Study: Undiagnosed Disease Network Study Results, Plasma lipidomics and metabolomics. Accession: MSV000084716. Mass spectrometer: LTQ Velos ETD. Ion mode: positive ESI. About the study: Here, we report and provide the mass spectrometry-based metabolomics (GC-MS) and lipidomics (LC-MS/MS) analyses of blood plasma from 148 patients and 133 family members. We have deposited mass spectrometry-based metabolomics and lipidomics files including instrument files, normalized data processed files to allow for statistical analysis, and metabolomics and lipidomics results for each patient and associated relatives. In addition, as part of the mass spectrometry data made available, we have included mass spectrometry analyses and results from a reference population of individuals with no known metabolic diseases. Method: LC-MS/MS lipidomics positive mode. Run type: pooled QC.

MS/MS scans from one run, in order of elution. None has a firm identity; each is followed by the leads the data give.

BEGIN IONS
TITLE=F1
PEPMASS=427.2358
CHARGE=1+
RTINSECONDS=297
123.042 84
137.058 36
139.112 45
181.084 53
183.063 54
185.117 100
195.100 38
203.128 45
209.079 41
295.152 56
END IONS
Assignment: By mass alone: 139.112 C9H15O+.

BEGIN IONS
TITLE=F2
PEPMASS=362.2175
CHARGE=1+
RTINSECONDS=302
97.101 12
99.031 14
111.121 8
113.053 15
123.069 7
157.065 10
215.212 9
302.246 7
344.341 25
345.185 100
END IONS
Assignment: Ion formula C17H32NO7+; adduct and structure open. A better scan would help confirm this.

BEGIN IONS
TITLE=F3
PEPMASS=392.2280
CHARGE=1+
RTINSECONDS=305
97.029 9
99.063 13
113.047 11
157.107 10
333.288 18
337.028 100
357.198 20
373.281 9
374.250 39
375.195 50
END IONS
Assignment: Ion formula probably C18H34NO8+. A better scan would help confirm this. Much of the strong signal is not assigned to this ion.

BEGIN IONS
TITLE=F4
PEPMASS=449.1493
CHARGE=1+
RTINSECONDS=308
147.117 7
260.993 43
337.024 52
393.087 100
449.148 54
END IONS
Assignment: Neutral losses: C4H8 to 393.087. By mass alone: 147.117 C11H15+. Tentative formulas, best first: C19H31O8P2+ 0.37.

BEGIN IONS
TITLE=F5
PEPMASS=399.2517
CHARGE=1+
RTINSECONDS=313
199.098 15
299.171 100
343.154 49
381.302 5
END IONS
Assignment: Ion formula C18H40O7P+; adduct and structure open. A better scan would help confirm this. Much of the strong signal is not assigned to this ion.

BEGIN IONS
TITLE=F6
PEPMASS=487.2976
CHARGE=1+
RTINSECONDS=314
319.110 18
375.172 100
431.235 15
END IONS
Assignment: Neutral losses: C4H8 to 431.235. Fragment formulas: 375.172 C21H28O4P+, 319.110 C17H20O4P+. [M+H]+ of C29H43O4P; best candidate, uncertain: CC(C)(C)c1cc2c(c(C(C)(C)C)c1)OP(=O)(O)Oc1c(cc(C(C)(C)C)cc1C(C)(C)C)C2. Likely class: Organic phosphoric acids and derivatives.
Chance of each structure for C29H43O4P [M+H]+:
- CC(C)(C)c1cc2c(c(C(C)(C)C)c1)OP(=O)(O)Oc1c(cc(C(C)(C)C)cc1C(C)(C)C)C2, p=0.54
- CC(C)(C)c1ccc2c(C(C)(C)C)c1Cc1c(C(C)(C)C)ccc(c1C(C)(C)C)OP(=O)(O)O2, p=0.04
- COP1(=O)Oc2c(cc(C(C)(C)C)cc2C(C)(C)C)-c2cc(C(C)(C)C)cc(C(C)(C)C)c2O1, p=0.04
- CC(C)(C)c1cc2c(c(C(C)(C)C)c1)Cc1c(cc(C(C)(C)C)cc1C(C)(C)C)OP(=O)(O)O2, p=0.04
- not listed, p=0.34

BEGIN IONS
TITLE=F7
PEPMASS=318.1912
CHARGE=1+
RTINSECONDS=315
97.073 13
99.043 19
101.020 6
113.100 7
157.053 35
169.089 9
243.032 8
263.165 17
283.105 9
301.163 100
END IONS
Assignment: Ion formula C15H28NO6+; adduct and structure open. A better scan would help confirm this.

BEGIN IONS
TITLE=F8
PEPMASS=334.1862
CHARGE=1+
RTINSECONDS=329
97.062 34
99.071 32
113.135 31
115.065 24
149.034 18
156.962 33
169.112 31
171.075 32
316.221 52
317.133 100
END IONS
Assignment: Ion formula C15H28NO7+; adduct and structure open. A better scan would help confirm this. Much of the strong signal is not assigned to this ion.

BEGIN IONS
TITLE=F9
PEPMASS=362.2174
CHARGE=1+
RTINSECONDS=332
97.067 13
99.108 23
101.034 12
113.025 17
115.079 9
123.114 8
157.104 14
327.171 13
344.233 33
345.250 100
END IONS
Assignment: Ion formula C17H32NO7+; adduct and structure open. A better scan would help confirm this. Much of the strong signal is not assigned to this ion.

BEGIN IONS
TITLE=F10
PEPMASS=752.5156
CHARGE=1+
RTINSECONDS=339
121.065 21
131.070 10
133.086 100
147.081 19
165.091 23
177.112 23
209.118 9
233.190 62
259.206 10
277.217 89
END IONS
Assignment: Main product ions: 277.217 C18H29O2+, 233.190 C16H25O+, 133.086 C6H13O3+. [M+NH4]+ of C38H70O13; a weak lead is CC(C)(C)CC(C)(C)c1ccc(OCCOCCOCCOCCOCCOCCOCCOCCOCCOCCOCCOCCO)cc1 or something close to it.
Chance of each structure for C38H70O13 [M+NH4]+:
- CC(C)(C)CC(C)(C)c1ccc(OCCOCCOCCOCCOCCOCCOCCOCCOCCOCCOCCOCCO)cc1, p=0.42
- CCCCCCCCc1ccc(OCCOCCOCCOCCOCCOCCOCCOCCOCCOCCOCCOCCO)cc1, p=0.17
- not listed, p=0.41

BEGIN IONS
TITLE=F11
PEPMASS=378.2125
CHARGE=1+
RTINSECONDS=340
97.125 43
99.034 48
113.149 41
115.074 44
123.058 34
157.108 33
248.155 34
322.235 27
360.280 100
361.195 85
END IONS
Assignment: By mass alone: 157.108 C6H13N4O+.

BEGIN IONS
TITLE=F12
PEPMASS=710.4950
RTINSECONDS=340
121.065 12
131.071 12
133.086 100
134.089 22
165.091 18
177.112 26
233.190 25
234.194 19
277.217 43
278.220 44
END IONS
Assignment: Ion formula probably C36H70NO12+. The selected precursor is its M+2 isotope peak.

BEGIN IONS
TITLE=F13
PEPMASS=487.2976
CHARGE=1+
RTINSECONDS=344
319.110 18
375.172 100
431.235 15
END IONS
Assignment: Neutral losses: C4H8 to 431.235. Main product ions: 375.172 C21H28O4P+, 319.110 C17H20O4P+. [M+H]+ of C29H43O4P; best candidate, uncertain: CC(C)(C)c1cc2c(c(C(C)(C)C)c1)OP(=O)(O)Oc1c(cc(C(C)(C)C)cc1C(C)(C)C)C2. Likely class: Organic phosphoric acids and derivatives.
Chance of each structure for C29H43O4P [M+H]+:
- CC(C)(C)c1cc2c(c(C(C)(C)C)c1)OP(=O)(O)Oc1c(cc(C(C)(C)C)cc1C(C)(C)C)C2, p=0.54
- CC(C)(C)c1ccc2c(C(C)(C)C)c1Cc1c(C(C)(C)C)ccc(c1C(C)(C)C)OP(=O)(O)O2, p=0.04
- COP1(=O)Oc2c(cc(C(C)(C)C)cc2C(C)(C)C)-c2cc(C(C)(C)C)cc(C(C)(C)C)c2O1, p=0.04
- CC(C)(C)c1cc2c(c(C(C)(C)C)c1)Cc1c(cc(C(C)(C)C)cc1C(C)(C)C)OP(=O)(O)O2, p=0.04
- not listed, p=0.34

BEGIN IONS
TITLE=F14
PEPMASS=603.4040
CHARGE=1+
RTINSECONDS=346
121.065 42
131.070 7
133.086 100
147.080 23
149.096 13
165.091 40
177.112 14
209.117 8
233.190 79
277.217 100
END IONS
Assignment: Tentative formulas, best first: C39H55O5+ 0.71. If right, neutral C39H54O5, [M+H]+. If C39H55O5+: fragment formulas: 277.217 C18H29O2+, 233.190 C16H25O+, 165.091 C10H13O2+, 121.065 C8H9O+.

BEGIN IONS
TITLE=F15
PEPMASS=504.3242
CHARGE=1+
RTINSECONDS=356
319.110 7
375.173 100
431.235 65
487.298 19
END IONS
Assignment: Neutral losses: NH3 to 487.298. Assigned ions: 487.298 C29H44O4P+, 431.235 C25H36O4P+, 375.173 C21H28O4P+, 319.110 C17H20O4P+. Ion formula probably C29H47NO4P+.
Chance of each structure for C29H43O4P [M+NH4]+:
- CC(C)(C)c1cc2c(c(C(C)(C)C)c1)OP(=O)(O)Oc1c(cc(C(C)(C)C)cc1C(C)(C)C)C2, p=0.47
- not listed, p=0.53

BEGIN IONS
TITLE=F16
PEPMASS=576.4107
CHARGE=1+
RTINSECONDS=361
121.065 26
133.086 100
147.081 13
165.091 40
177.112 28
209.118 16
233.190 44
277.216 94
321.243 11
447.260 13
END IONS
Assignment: Peaks explained: 277.216 C18H29O2+, 233.190 C16H25O+, 177.112 C8H17O4+, 165.091 C10H13O2+, 133.086 C6H13O3+, 121.065 C8H9O+. [M+NH4]+ of C30H54O9; best candidate, uncertain: Anapoe-X-114, CC(C)(C)CC(C)(C)c1ccc(OCCOCCOCCOCCOCCOCCOCCOCCO)cc1. Likely class: Benzene and substituted derivatives.
Chance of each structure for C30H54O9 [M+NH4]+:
- Anapoe-X-114, CC(C)(C)CC(C)(C)c1ccc(OCCOCCOCCOCCOCCOCCOCCOCCO)cc1, p=0.61
- not listed, p=0.39

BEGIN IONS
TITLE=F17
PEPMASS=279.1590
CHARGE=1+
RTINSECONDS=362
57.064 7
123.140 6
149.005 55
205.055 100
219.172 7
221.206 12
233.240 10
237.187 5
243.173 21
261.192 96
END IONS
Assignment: Ion formula C16H23O4+; adduct and structure open. A better scan would help confirm this. Much of the strong signal is not assigned to this ion.

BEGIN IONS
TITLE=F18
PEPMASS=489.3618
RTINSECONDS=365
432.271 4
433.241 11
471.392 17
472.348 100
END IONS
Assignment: Ion formula probably C26H50NO7+. The selected precursor is its M+1 isotope peak.

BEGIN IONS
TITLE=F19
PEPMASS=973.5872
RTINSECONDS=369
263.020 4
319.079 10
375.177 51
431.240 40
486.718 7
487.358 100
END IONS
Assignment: Ion formula probably C58H87O8P2+. A better scan would help confirm this.
Chance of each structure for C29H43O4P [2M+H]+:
- CC(C)(C)c1cc2c(c(C(C)(C)C)c1)OP(=O)(O)Oc1c(cc(C(C)(C)C)cc1C(C)(C)C)C2, p=0.30
- not listed, p=0.70

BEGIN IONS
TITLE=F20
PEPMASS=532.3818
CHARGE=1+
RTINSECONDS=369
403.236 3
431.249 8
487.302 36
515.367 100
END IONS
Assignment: Ion formula C28H54NO8+; adduct and structure open. A better scan would help confirm this. Much of the strong signal is not assigned to this ion.

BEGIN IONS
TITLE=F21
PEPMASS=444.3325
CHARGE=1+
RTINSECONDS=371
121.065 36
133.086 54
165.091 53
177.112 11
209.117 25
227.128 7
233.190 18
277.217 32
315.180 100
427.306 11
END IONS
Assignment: Neutral losses: NH3 to 427.306. Likely CC(C)(C)CC(C)(C)c1ccc(OCCOCCOCCOCCOCCO)cc1 (C24H42O6, [M+NH4]+). Likely class: Benzene and substituted derivatives.
Chance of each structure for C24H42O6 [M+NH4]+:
- CC(C)(C)CC(C)(C)c1ccc(OCCOCCOCCOCCOCCO)cc1, p=0.71
- CCCCCC(C)(C)c1ccc(OCCOCCOCCOCCOCCO)cc1, p=0.04
- not listed, p=0.25

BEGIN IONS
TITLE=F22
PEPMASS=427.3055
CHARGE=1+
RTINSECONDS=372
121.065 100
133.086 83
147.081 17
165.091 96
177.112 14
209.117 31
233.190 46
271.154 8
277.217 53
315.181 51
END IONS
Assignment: [M+H]+ of C24H42O6; best candidate, uncertain: CC(C)(C)CC(C)(C)c1ccc(OCCOCCOCCOCCOCCO)cc1. Likely class: Benzene and substituted derivatives.
Chance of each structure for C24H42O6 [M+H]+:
- CC(C)(C)CC(C)(C)c1ccc(OCCOCCOCCOCCOCCO)cc1, p=0.69
- CCCCCC(C)(C)c1ccc(OCCOCCOCCOCCOCCO)cc1, p=0.04
- not listed, p=0.27

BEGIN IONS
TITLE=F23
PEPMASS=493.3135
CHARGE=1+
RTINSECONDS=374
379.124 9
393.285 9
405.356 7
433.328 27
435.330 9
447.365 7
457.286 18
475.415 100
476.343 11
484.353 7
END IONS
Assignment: Ion formula C26H46NaO7+; adduct and structure open. This ion alone may not settle the call.

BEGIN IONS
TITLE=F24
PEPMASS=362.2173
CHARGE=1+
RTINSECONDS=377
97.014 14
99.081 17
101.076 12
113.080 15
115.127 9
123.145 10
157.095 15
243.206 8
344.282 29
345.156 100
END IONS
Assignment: Ion formula C17H32NO7+; adduct and structure open. A better scan would help confirm this.

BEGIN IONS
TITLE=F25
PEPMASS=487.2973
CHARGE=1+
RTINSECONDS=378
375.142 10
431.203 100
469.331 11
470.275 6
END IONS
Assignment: Ion formula probably C29H44O4P+. A better scan would help confirm this. Much of the strong signal is not assigned to this ion.

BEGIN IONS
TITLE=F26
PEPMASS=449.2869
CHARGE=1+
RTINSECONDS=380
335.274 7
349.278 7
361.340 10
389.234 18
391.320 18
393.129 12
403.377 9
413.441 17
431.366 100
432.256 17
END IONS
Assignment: Ion formula probably C24H42NaO6+. This ion alone may not settle the call.

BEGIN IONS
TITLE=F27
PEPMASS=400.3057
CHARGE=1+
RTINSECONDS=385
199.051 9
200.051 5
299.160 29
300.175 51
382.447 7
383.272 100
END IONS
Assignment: Ion formula C22H42NO5+; adduct and structure open. A better scan would help confirm this. Much of the strong signal is not assigned to this ion.

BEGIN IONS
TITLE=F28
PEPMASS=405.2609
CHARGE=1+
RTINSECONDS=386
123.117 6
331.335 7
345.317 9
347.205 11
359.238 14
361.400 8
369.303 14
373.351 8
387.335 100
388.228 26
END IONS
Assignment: Ion formula probably C22H38NaO5+. This ion alone may not settle the call.

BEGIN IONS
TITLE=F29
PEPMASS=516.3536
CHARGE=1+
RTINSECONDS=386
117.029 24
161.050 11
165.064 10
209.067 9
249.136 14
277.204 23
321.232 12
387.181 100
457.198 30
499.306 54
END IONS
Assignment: Ion formula probably C27H50NO8+. A better scan would help confirm this. Much of the strong signal is not assigned to this ion.

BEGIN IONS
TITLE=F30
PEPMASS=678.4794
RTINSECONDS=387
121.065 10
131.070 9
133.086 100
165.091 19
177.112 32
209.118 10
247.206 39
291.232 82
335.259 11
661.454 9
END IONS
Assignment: Main product ions: 291.232 C19H31O2+, 247.206 C17H27O+, 177.112 C8H17O4+, 133.086 C6H13O3+. [M+NH4]+ of C35H64O11; a weak lead is CCCCCCCCCc1ccc(OCCOCCOCCOCCOCCOCCOCCOCCOCCOCCO)cc1 or something close to it. Likely class: Phenol ethers.
Chance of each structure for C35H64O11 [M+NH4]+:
- CCCCCCCCCc1ccc(OCCOCCOCCOCCOCCOCCOCCOCCOCCOCCO)cc1, p=0.34
- CC(C)CC(C)CC(C)c1ccc(OCCOCCOCCOCCOCCOCCOCCOCCOCCOCCO)cc1, p=0.06
- CCC(C)CCC(CC)c1ccc(OCCOCCOCCOCCOCCOCCOCCOCCOCCOCCO)cc1, p=0.06
- CCCCCCC(C)(C)c1ccc(OCCOCCOCCOCCOCCOCCOCCOCCOCCOCCO)cc1, p=0.04
- CC(C)CCCCCCc1ccc(OCCOCCOCCOCCOCCOCCOCCOCCOCCOCCO)cc1, p=0.03
- not listed, p=0.47
